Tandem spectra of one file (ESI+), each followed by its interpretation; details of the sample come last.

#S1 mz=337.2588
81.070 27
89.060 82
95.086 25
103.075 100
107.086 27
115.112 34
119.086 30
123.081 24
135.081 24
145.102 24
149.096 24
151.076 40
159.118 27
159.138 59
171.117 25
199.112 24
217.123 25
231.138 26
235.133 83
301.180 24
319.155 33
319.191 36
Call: Likely formula C17H36O6 ([M+H]+, ion C17H37O6+). tR 480 s.
Peak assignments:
  m/z 81.070 C6H9+
  m/z 89.060 C4H9O2+
  m/z 95.086 C7H11+
  m/z 103.075 C5H11O2+
  m/z 107.086 C8H11+
  m/z 115.112 C7H15O+
  m/z 119.086 C9H11+
  m/z 123.081 C8H11O+
  m/z 135.081 C9H11O+
  m/z 145.102 C11H13+
  m/z 149.096 C10H13O+
  m/z 151.076 C9H11O2+
  m/z 159.118 C12H15+
  m/z 159.138 C9H19O2+
  m/z 171.117 C13H15+

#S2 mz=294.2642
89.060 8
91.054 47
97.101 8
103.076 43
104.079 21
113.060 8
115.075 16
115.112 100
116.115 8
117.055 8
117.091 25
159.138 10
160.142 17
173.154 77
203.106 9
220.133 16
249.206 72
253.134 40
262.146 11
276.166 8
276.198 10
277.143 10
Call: Likely formula C15H32O4 ([M+NH4]+, ion C15H36NO4+). Class: Organooxygen compounds. tR 481 s.
Peak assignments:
  m/z 91.054 C7H7+
  m/z 97.101 C7H13+
  m/z 103.076 C5H11O2+
  m/z 113.060 C6H9O2+
  m/z 115.075 C6H11O2+
  m/z 115.112 C7H15O+
  m/z 117.055 C5H9O3+
  m/z 117.091 C6H13O2+
  m/z 159.138 C9H19O2+
  m/z 249.206 C13H29O4+

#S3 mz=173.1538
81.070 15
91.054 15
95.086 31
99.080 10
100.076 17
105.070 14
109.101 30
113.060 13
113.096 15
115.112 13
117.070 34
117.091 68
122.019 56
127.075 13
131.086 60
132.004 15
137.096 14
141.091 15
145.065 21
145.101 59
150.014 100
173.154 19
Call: Likely formula C10H20O2 ([M+H]+, ion C10H21O2+). tR 481 s.

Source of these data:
Source given for the study: environmental samples
Acquired on: Q Exactive
Study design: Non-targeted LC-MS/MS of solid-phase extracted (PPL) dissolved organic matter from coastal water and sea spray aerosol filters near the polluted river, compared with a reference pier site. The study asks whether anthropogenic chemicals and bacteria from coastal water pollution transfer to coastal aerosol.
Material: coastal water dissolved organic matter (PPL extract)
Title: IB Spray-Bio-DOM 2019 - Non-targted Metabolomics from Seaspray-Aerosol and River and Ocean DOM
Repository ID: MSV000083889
